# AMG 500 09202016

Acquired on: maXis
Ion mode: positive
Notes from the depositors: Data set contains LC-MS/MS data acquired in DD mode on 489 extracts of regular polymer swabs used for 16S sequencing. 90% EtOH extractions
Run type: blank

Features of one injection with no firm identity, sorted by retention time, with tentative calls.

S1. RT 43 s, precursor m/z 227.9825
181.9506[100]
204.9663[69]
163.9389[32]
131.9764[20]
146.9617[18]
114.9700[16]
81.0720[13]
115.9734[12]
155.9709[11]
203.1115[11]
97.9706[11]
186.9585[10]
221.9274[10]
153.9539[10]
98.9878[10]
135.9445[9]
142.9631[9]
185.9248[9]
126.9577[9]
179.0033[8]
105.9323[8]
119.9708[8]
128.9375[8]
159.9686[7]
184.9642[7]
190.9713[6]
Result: Reads as inorganic or metal-containing ion. Confidence 0.80.

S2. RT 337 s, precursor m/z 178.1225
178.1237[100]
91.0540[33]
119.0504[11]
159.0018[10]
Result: Ion formula C11H16NO+; adduct and structure open. A better scan would help confirm this. Confidence 0.94.
Peak assignments: 178.1237 C11H16NO+ precursor; 91.0540 C7H7+ loss of C4H9NO

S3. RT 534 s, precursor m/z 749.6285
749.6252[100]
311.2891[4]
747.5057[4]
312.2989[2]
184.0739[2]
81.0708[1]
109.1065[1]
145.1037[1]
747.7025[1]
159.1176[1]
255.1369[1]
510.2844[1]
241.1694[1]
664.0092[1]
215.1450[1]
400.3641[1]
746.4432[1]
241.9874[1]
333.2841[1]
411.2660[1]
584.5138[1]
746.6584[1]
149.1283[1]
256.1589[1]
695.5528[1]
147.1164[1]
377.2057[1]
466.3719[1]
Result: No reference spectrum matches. No formula scored well.

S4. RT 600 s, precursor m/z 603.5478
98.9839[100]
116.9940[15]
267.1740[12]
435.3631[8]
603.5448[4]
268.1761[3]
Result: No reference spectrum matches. Candidate ion formulas, none certain: C36H76O4P+ (50% of fragment height).

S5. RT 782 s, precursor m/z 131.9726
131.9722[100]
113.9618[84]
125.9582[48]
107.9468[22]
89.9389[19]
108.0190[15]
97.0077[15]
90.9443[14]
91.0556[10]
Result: Reads as inorganic or metal-containing ion. Confidence 0.80.
